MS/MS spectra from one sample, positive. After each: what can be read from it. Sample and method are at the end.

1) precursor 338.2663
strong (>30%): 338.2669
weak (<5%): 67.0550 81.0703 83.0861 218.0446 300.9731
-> The ion is C18H37NNaO3+. This ion alone may not settle the call. tR 7.4 min. Energy setting: 40.

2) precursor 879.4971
strong (>30%): 286.9902 879.4961 [precursor]
medium (5-30%): 124.9375 268.9799 283.0190 [C6H13NaO9P+]
weak (<5%): 215.0274 305.0005 437.2045 461.2044
-> A weak lead: PI 36:5, C45H77O13P, [M+Na]+. This scan alone may not settle the call. (p = 0.68). tR 7.4 min. Energy setting: 40.

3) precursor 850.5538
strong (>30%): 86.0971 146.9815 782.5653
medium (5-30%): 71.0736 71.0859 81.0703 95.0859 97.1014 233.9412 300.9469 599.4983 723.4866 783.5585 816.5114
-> Low-mass fragments fit 97.1014 C7H13+, 95.0859 C7H11+, 86.0971 C5H12N+, 81.0703 C6H9+, 71.0859 C5H11+. Commonly read as 86.0971 (leucine or isoleucine immonium), though other structures fit. tR 7.4 min. Energy setting: 40.

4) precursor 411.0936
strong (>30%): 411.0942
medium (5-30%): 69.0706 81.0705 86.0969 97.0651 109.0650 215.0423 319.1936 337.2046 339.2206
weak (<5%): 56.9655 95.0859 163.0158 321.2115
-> Low-mass fragments fit 97.0651 C6H9O+, 95.0859 C7H11+, 86.0969 C5H12N+, 81.0705 C6H9+, 69.0706 C5H9+. Commonly read as 86.0969 (leucine or isoleucine immonium), though other structures fit. The spectrum may be mixed. tR 7.4 min. Energy setting: 40.

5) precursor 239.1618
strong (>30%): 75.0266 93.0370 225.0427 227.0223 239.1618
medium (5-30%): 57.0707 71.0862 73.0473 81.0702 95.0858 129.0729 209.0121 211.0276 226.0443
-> Best ion formula, uncertain: C12H24NaO3+. This spectrum alone may not be enough to confirm it. Some main peaks are unassigned, so the spectrum may be mixed. The spectrum may be mixed. tR 7.4 min. Energy setting: 40.

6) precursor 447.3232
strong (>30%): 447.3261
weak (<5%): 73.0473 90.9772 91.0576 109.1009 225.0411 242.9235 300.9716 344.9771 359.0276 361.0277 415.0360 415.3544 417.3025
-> Best ion formula, uncertain: C29H44NaO2+. This ion alone may not settle the call. tR 7.4 min. Energy setting: 40.

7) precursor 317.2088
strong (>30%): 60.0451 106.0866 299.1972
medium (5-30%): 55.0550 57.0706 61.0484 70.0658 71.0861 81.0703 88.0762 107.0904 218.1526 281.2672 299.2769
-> Low-mass fragments fit 106.0866 C4H12NO2+, 88.0762 C4H10NO+, 81.0703 C6H9+, 71.0861 C5H11+, 70.0658 C4H8N+, 60.0451 C2H6NO+, 57.0706 C4H9+, 55.0550 C4H7+. Commonly read as 70.0658 (proline immonium), though other structures fit. The spectrum may be mixed. tR 7.4 min. Energy setting: 40.

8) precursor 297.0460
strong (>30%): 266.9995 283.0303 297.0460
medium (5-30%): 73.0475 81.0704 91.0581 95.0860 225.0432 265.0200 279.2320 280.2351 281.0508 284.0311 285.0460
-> Ranked ion formulas (unconfirmed): C10H17O6S2+ 0.71; C9H13O11+ 0.23. Top candidate: [M+H]+ of C10H16O6S2. If C10H17O6S2+: fragments: 283.0303 C9H15O6S2+, 266.9995 C8H11O6S2+, 265.0200 C9H13O5S2+, 225.0432 C7H13O6S+, 95.0860 C7H11+, 91.0581 C4H11S+, 81.0704 C6H9+. The spectrum may be mixed. tR 7.4 min. Energy setting: 40.

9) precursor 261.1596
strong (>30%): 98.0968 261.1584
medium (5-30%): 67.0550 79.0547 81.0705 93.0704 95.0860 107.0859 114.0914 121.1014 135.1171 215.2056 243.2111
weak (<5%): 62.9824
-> Low-mass fragments fit 135.1171 C10H15+, 121.1014 C9H13+, 107.0859 C8H11+, 98.0968 C6H12N+, 95.0860 C7H11+, 93.0704 C7H9+, 81.0705 C6H9+, 79.0547 C6H7+, 67.0550 C5H7+. Ranked ion formulas (unconfirmed): C15H21N2O2+ 0.46. The spectrum may be mixed. tR 7.4 min. Energy setting: 40.

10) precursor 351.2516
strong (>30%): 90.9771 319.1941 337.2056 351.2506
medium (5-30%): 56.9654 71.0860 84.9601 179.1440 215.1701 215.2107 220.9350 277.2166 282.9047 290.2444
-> Low-mass fragments fit 71.0860 C5H11+. The spectrum may be mixed. tR 7.4 min. Energy setting: 40.

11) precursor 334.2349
strong (>30%): 334.2372 [precursor]
medium (5-30%): 206.1154 [C10H17NNaO2+] 216.7464 246.1466 [C13H21NNaO2+ (loss of C5H12O)]
weak (<5%): 81.0192 90.9773 94.0267 [C3H5NNaO+] 151.0973 180.1010 194.1152 [C9H17NNaO2+] 220.1300 288.1957 [C16H27NNaO2+ (loss of C2H6O)] 302.2107 [C17H29NNaO2+ (loss of CH4O)] 316.2310
-> Best ion formula, uncertain: C18H33NNaO3+. (p = 0.68). tR 7.4 min. Energy setting: 40.

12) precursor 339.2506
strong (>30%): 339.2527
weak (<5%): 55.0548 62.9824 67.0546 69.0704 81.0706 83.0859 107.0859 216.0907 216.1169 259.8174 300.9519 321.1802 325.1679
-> Low-mass fragments fit 107.0859 C8H11+, 83.0859 C6H11+, 81.0706 C6H9+, 69.0704 C5H9+, 67.0546 C5H7+, 55.0548 C4H7+. The spectrum may be mixed. tR 7.4 min. Energy setting: 40.

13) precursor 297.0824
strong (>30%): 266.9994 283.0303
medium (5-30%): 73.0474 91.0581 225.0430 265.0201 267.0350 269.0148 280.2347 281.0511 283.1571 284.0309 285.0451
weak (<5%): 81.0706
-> Likely metal adduct ion. This scan alone may not settle the call. (p = 0.78) The spectrum may be mixed. tR 7.4 min. Energy setting: 40.

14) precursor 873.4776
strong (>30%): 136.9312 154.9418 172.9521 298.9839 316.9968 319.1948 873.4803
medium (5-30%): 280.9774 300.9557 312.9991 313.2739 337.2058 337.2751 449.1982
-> Not annotated. tR 7.4 min. Energy setting: 40.

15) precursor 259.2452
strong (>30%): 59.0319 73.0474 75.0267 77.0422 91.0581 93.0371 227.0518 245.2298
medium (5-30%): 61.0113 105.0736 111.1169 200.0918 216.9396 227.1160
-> Unassigned. The spectrum may be mixed. tR 7.4 min. Energy setting: 40.

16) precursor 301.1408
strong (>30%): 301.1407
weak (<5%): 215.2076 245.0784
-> Best ion formula, uncertain: C16H22NaO4+. This scan alone may not settle the call. tR 7.4 min. Energy setting: 40.

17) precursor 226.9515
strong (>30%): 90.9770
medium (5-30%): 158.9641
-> Reads as salt cluster ion (C3HO4F3Na3+). This scan alone may not settle the call. (p = 0.95). tR 7.4 min. Energy setting: 40.

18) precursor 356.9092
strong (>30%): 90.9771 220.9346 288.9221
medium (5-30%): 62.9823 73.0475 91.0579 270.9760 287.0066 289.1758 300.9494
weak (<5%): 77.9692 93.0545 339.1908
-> Likely inorganic or metal-containing ion. This scan alone may not settle the call. (p = 0.78). tR 7.4 min. Energy setting: 40.

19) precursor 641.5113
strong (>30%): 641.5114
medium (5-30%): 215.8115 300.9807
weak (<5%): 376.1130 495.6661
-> Likely inorganic or metal-containing ion. (p = 0.65). tR 7.4 min. Energy setting: 40.

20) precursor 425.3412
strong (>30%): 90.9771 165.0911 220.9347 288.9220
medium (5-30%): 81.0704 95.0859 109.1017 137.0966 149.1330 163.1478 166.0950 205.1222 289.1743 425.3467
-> [M+H]+ of C29H44O2; a weak lead is alpha-Tocotrienol, CC(C)=CCCC(C)=CCCC(C)=CCCC1(C)CCc2c(C)c(O)c(C)c(C)c2O1 or something close to it. Some main peaks are unassigned, so the spectrum may be mixed. The spectrum may be mixed. tR 7.4 min. Energy setting: 40.

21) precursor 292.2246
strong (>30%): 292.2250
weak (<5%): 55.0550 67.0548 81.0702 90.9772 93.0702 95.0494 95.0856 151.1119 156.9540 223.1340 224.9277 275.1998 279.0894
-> Losses from the precursor: NH3 to 275.1998. Low-mass fragments fit 95.0856 C7H11+, 81.0702 C6H9+, 67.0548 C5H7+, 55.0550 C4H7+. tR 7.4 min. Energy setting: 40.

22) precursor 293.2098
strong (>30%): 293.2102 [precursor]
medium (5-30%): 55.0549 [C4H7+] 67.0548 [C5H7+] 79.0549 [C6H7+] 81.0705 [C6H9+] 90.9772 93.0703 [C7H9+] 95.0496 [C6H7O+] 95.0859 [C7H11+] 107.0855 [C8H11+] 151.1118 [C10H15O+] 156.9544 275.1996 277.2166
-> The ion is C18H29O3+. This scan alone may not settle the call. (p = 0.98). tR 7.4 min. Energy setting: 40.

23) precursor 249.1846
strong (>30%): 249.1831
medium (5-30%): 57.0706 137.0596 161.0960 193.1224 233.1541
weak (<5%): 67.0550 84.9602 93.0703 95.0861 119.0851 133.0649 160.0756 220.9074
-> Losses from the precursor: C4H8 to 193.1224. Ranked ion formulas (unconfirmed): C16H25O2+ 0.86. If C16H25O2+: main product ions: 233.1541 C15H21O2+, 193.1224 C12H17O2+, 161.0960 C11H13O+, 137.0596 C8H9O2+, 133.0649 C9H9O+, 119.0851 C9H11+, 95.0861 C7H11+, 93.0703 C7H9+, 67.0550 C5H7+, 57.0706 C4H9+. tR 7.4 min. Energy setting: 40.

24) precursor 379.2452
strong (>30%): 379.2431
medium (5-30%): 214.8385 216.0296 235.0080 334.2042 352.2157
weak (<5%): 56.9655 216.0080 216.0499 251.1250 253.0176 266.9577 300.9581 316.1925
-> Not annotated. tR 7.4 min. Energy setting: 40.

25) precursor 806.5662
strong (>30%): 86.0969 [C5H12N+] 146.9817 [C2H5NaO4P+] 623.5012 747.4927 [C41H73NaO8P+ (loss of C3H9N)] 806.5667 [precursor]
medium (5-30%): 67.0549 [C5H7+] 69.0706 [C5H9+] 71.0735 79.0547 [C6H7+] 81.0704 [C6H9+] 93.0704 [C7H9+] 95.0860 [C7H11+] 300.9485 748.4910 [C40H72NNaO8P+ (loss of C4H10)]
-> Ion C44H82NNaO8P+, likely [M+Na]+ of C44H82NO8P; structure open. (p = 0.83). tR 7.4 min. Energy setting: 40.

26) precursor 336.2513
strong (>30%): 55.0548 [C4H7+] 64.9779 67.0547 [C5H7+] 69.0704 [C5H9+] 81.0188 81.0701 [C6H9+] 84.9601 94.0267 [C3H5NNaO+] 95.0857 [C7H11+] 109.1017 [C8H13+] 119.0850 [C9H11+] 194.1472 263.1804 300.9740
-> Best ion formula, uncertain: C18H35NNaO3+. This ion alone may not settle the call. (p = 0.85). tR 7.4 min. Energy setting: 40.

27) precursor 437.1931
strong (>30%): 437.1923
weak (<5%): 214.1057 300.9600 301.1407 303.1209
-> Best ion formula, uncertain: C24H30NaO6+. This scan alone may not settle the call. tR 7.4 min. Energy setting: 40.

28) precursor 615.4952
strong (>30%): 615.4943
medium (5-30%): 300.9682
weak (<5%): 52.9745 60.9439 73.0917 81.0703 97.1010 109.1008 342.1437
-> Low-mass fragments fit 109.1008 C8H13+, 97.1010 C7H13+, 81.0703 C6H9+. tR 7.5 min. Energy setting: 40.

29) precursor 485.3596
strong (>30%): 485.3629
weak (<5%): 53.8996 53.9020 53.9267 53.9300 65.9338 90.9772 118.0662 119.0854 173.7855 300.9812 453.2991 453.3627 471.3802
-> Low-mass fragments fit 119.0854 C9H11+, 118.0662 C8H8N+. tR 7.5 min. Energy setting: 40.

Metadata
Source: Triticum aestivum
Instrument: Thermo Q Exactive HF-X Orbitrap
Strain: Zhengmai 7698
Method: positive polarity, C18
Material: grain
Extract: 80% methanol
Sample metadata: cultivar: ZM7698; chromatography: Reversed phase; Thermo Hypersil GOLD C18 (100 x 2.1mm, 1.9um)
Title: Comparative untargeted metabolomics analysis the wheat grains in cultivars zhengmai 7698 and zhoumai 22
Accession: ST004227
